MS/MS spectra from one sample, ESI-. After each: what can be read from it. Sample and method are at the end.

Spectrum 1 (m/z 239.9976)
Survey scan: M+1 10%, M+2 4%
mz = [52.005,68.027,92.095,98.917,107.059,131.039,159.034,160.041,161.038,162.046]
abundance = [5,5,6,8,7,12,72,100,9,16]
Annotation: Tentative composition C9H6NO5S-. Confidence 0.81. RT = 5.6 min Collision energy 53.
Fragment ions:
131.039 = C8H5NO-•
159.034 = C9H5NO2-•
160.041 = C9H6NO2- (loss of SO3)

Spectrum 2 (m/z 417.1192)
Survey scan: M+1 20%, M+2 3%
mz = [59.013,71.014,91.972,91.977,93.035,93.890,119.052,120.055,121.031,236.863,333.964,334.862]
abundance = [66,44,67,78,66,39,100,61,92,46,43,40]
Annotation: Composition C21H21O9-; not identified further. A better scan would help confirm this. Some main peaks are unassigned, so the spectrum may be mixed. RT = 6.4 min Collision energy 53.

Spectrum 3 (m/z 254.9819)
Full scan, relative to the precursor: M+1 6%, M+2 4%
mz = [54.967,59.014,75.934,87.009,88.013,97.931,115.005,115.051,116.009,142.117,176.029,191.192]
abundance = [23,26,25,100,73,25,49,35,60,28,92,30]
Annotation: Tentative composition C6H7O9S-. Some main peaks are unassigned, so the spectrum may be mixed. RT = 5.3 min Collision energy 53.

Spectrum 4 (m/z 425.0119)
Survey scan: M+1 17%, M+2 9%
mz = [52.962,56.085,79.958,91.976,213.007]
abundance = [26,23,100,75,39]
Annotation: Likely inorganic or metal-containing ion. Confidence 0.80. RT = 4.6 min Collision energy 53.

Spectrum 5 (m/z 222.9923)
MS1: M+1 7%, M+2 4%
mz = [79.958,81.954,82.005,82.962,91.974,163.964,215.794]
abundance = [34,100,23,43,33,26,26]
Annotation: Likely inorganic or metal-containing ion. Confidence 0.80. RT = 5.5 min Collision energy 53.

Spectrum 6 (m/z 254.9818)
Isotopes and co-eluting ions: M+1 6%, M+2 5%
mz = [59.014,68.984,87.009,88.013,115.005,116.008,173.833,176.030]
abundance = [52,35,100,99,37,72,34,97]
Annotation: Tentative composition C6H7O9S-. Some main peaks are unassigned, so the spectrum may be mixed. RT = 4.9 min Collision energy 53.

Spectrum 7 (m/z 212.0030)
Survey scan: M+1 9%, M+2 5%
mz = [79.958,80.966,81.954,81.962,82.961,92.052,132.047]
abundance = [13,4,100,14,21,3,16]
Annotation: Likely inorganic or metal-containing ion. Confidence 0.80. RT = 4.8 min Collision energy 53.

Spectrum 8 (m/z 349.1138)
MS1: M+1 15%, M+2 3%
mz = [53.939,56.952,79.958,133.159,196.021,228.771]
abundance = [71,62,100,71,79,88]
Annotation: Tentative composition C14H21O10-. A better scan would help confirm this. Some main peaks are unassigned, so the spectrum may be mixed. RT = 6.3 min Collision energy 53.

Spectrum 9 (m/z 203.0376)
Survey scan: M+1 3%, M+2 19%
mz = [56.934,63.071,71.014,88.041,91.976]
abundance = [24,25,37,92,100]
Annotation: No formula scored well. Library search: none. RT = 5.9 min Collision energy 53.

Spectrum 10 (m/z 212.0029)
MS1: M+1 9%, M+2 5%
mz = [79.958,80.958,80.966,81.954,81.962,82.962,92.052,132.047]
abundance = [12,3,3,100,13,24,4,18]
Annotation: Likely inorganic or metal-containing ion. Confidence 0.80. RT = 4.8 min Collision energy 53.

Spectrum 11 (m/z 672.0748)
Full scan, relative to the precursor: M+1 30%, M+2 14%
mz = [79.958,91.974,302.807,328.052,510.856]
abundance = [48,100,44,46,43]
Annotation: Likely inorganic or metal-containing ion. Confidence 0.65. RT = 4.6 min Collision energy 53.

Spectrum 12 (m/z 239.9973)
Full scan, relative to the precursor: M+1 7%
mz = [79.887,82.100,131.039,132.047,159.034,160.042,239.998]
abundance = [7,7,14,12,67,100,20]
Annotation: Tentative composition C9H6NO5S-. Confidence 0.81. RT = 5.4 min Collision energy 53.
Fragment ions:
131.039 = C8H5NO-•
132.047 = C8H6NO- (loss of CO4S)
159.034 = C9H5NO2-•
160.042 = C9H6NO2- (loss of SO3)
239.998 = C9H6NO5S- precursor

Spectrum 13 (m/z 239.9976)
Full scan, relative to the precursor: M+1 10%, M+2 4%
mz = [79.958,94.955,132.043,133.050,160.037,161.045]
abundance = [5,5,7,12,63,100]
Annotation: Tentative composition C9H6NO5S-. A better scan would help confirm this. Some main peaks are unassigned, so the spectrum may be mixed. RT = 5.5 min Collision energy 53.

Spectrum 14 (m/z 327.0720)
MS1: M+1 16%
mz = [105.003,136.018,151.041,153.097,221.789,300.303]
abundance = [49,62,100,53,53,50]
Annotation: Composition C14H15O9-; not identified further. A better scan would help confirm this. Some main peaks are unassigned, so the spectrum may be mixed. RT = 4.7 min Collision energy 53.

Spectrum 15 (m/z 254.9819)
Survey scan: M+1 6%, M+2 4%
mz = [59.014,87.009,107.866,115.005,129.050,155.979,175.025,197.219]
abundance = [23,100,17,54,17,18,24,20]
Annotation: Mass differences fit SO3 to 175.025. No formula scored well. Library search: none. RT = 5.3 min Collision energy 53.

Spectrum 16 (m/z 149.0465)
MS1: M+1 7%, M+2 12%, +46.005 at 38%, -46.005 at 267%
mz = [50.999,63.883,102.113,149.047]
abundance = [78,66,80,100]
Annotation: Tentative composition C6H5N4O-. Some main peaks are unassigned, so the spectrum may be mixed. RT = 6.2 min Collision energy 53.

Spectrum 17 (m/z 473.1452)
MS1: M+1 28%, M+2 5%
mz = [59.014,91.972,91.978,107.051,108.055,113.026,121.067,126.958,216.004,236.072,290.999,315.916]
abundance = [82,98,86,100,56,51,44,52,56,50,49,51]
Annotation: Tentative composition C24H25O10-. A better scan would help confirm this. Some main peaks are unassigned, so the spectrum may be mixed. RT = 6.0 min Collision energy 53.

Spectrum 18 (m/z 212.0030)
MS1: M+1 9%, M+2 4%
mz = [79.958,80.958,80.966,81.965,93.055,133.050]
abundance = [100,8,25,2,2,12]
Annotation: Likely inorganic or metal-containing ion. Confidence 0.80. RT = 4.6 min Collision energy 53.

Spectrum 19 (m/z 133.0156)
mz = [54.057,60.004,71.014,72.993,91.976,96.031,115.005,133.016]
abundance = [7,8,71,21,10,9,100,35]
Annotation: Mass differences fit H2O to 115.005. No formula scored well. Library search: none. The spectrum may be mixed. RT = 6.7 min Collision energy 53.

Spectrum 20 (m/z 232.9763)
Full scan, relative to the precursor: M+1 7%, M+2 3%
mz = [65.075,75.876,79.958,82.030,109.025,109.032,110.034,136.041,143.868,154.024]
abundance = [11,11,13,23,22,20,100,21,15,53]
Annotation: Composition C7H5O7S-; not identified further. A better scan would help confirm this. Some main peaks are unassigned, so the spectrum may be mixed. RT = 6.3 min Collision energy 53.

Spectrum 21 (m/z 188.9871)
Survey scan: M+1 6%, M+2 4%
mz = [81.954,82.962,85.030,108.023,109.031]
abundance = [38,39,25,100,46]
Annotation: Mass differences fit SO3 to 109.031. No formula scored well. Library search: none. RT = 6.4 min Collision energy 53.

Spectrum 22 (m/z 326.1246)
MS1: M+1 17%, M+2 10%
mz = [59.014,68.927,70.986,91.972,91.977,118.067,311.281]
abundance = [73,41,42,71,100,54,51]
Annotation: Tentative composition C15H20NO7-. A better scan would help confirm this. Some main peaks are unassigned, so the spectrum may be mixed. RT = 5.8 min Collision energy 53.

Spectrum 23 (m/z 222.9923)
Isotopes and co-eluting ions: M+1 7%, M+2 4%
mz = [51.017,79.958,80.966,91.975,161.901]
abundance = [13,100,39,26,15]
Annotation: C6H7O7S-; most likely C6H8O7S as [M-H]-. No structure assigned. Confidence 0.73. RT = 5.5 min Collision energy 53.
Fragment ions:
80.966 = HO3S- (loss of C6H6O4)
Candidates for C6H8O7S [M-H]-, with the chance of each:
6-formyloxy-3-hydroxy-3,4-dihydro-2H-pyran-4-sulfonic acid, O=COC1=CC(S(=O)(=O)O)C(O)CO1 (0.09)
2-(2-sulfoethyl)but-2-enedioic acid, O=C(O)C=C(CCS(=O)(=O)O)C(=O)O (0.06)
2-(1-sulfopropylidene)propanedioic acid, CCC(=C(C(=O)O)C(=O)O)S(=O)(=O)O (0.05)
6-formyloxy-4-hydroxy-3,4-dihydro-2H-pyran-3-sulfonic acid, O=COC1=CC(O)C(S(=O)(=O)O)CO1 (0.04)
something else (0.76)

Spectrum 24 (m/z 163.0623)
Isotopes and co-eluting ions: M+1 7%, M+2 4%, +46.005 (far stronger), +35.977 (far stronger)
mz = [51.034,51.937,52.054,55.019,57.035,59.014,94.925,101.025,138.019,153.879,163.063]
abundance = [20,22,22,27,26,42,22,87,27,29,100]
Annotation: No formula scored well. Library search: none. RT = 6.6 min Collision energy 53.

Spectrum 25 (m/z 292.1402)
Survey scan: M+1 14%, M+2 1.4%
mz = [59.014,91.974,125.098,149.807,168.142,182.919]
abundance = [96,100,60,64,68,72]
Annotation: Tentative composition C12H22NO7-. A better scan would help confirm this. RT = 5.8 min Collision energy 53.

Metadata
Species: Rattus norvegicus
Instrument: Thermo Q Exactive Orbitrap
Study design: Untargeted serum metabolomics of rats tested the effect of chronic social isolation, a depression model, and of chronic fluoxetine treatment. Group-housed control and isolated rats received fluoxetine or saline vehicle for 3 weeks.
Material: serum
Health: control (group housed)
Treatment: vehicle (saline)
Time: 3 weeks treatment
Run details: group: Control
Study: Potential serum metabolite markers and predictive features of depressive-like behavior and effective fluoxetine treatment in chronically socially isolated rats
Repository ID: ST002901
